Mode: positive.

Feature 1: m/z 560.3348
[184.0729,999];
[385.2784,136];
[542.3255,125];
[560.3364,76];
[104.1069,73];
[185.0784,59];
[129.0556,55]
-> Ion C28H51NO8P+, likely [M+H]+ of C28H50NO8P; structure open. Estimated probability 0.97. Retention time: 373 s.
Peak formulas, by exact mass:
  104.1069 = C5H14NO+
  129.0556 = C6H9O3+
  542.3255 = C28H49NO7P+ (H2O lost)
  560.3364 = C28H51NO8P+ (precursor)

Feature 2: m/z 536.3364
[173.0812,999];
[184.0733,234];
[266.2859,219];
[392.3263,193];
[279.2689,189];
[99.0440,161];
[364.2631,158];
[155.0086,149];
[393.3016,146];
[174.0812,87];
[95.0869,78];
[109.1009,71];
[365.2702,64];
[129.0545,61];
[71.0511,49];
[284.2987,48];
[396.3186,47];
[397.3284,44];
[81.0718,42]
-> Ion C26H51NO8P+, likely [M+H]+ of C26H50NO8P; structure open. Estimated probability 0.74. Retention time: 452 s.
Peak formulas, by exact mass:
  95.0869 = C7H11+
  99.0440 = C5H7O2+
  109.1009 = C8H13+
  129.0545 = C6H9O3+
  155.0086 = C3H8O5P+
  173.0812 = C8H13O4+
  266.2859 = C18H36N+
  279.2689 = C19H35O+
  364.2631 = C18H39NO4P+ (C8H12O4 lost)
  365.2702 = C22H37O4+ (C4H14NO4P lost)
  392.3263 = C21H47NO3P+ (C5H4O5 lost)
  393.3016 = C24H41O4+ (C2H10NO4P lost)
  397.3284 = C24H45O4+ (C2H6NO4P lost)

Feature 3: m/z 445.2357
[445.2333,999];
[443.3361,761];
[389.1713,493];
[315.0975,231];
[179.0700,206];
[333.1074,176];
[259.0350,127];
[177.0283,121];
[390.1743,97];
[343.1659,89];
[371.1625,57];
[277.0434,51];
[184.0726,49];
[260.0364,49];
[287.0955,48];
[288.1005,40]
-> Tentative composition C20H39NaO7P+. Estimated probability 0.90. Retention time: 480 s.
Peak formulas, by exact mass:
  177.0283 = C4H11NaO4P+
  179.0700 = C10H11O3+
  259.0350 = C8H13NaO6P+ (C12H26O lost)
  277.0434 = C8H15NaO7P+ (C12H24 lost)
  315.0975 = C12H21NaO6P+ (C8H18O lost)
  333.1074 = C12H23NaO7P+ (C8H16 lost)
  371.1625 = C16H29NaO6P+ (C4H10O lost)
  389.1713 = C16H31NaO7P+ (C4H8 lost)
  445.2333 = C20H39NaO7P+ (precursor)

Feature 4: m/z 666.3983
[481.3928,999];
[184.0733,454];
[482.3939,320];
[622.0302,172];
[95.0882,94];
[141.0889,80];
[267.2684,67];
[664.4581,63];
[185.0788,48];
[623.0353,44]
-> A weak lead: PS 26:1;O, C32H60NO11P, [M+H]+. Estimated probability 0.75. Retention time: 500 s.
Peak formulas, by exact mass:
  267.2684 = C18H35O+
  481.3928 = C29H53O5+ (C3H8NO6P lost)

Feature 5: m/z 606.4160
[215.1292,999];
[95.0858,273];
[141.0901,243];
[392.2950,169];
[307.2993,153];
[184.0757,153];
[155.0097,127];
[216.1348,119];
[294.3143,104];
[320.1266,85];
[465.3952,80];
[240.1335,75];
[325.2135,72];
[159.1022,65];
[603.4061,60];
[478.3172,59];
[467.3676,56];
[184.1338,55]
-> Tentative formulas, best first: C31H61NO8P+, score 0.27; C38H56NO5+, score 0.11. Retention time: 516 s.

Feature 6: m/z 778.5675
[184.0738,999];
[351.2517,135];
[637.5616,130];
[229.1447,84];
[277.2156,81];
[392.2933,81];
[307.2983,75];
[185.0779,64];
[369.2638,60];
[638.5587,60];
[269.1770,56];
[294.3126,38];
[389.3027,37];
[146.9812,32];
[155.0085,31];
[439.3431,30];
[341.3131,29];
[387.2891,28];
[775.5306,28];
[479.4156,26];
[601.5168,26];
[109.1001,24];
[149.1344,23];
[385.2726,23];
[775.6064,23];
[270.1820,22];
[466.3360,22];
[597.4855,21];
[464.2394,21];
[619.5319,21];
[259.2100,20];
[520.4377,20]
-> Tentative composition C45H81NO7P+. This scan alone may not settle the call. Estimated probability 0.71. Retention time: 529 s.
Peak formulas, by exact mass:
  229.1447 = C12H21O4+
  277.2156 = C18H29O2+
  307.2983 = C21H39O+
  351.2517 = C21H35O4+
  638.5587 = C39H77NO3P+ (C6H4O4 lost)

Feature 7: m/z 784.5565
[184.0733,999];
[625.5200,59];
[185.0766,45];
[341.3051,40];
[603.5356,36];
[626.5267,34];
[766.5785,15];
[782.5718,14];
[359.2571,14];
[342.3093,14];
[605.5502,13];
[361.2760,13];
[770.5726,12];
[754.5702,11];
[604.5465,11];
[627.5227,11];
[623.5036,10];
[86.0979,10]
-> Tentative composition C43H79NO9P+. Retention time: 609 s.

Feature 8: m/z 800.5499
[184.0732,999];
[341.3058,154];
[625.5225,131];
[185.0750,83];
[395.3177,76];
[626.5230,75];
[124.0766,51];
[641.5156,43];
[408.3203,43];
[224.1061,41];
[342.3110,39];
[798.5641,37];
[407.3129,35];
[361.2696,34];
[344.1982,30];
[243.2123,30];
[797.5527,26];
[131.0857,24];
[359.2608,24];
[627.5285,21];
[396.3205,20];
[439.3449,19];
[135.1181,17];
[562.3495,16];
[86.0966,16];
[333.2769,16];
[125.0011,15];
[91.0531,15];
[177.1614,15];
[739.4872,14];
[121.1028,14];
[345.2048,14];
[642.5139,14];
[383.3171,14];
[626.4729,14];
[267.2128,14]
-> Tentative composition C43H79NO10P+. Estimated probability 0.59. Retention time: 633 s.
Peak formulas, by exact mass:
  124.0766 = C7H10NO+
  341.3058 = C21H41O3+
  395.3177 = C24H43O4+
  408.3203 = C21H47NO4P+
  626.5230 = C37H73NO4P+ (C6H6O6 lost)

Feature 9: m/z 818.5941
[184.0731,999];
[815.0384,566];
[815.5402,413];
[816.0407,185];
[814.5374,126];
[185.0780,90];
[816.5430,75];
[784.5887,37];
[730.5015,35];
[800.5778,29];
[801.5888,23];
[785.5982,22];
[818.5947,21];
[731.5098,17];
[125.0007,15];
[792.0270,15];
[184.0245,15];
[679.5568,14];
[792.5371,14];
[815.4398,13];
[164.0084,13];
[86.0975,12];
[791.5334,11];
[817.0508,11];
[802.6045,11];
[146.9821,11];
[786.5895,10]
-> Tentative composition C44H85NO10P+. Some main peaks are unassigned, so the spectrum may be mixed. Retention time: 636 s.

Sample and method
Source given for the study: food metagenome
MS platform: maXis
Extract: ethanol-water (19:1)
Material: Mouse
Setting: solid material, frozen
Method: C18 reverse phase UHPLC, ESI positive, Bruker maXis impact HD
Title: GFOP - Food - Beverage - Data set 1
Tags: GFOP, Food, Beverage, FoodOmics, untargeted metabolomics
